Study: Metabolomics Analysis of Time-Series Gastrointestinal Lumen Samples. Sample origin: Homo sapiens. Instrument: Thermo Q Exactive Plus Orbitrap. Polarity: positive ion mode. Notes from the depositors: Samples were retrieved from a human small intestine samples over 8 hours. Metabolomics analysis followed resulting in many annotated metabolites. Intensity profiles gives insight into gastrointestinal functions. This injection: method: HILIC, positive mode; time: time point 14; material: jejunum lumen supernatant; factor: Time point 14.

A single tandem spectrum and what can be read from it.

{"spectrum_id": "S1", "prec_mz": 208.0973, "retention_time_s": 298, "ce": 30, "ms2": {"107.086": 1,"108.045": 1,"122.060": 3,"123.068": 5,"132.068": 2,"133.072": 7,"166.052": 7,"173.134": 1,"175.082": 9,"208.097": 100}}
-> Tentative composition C11H14NO3+.
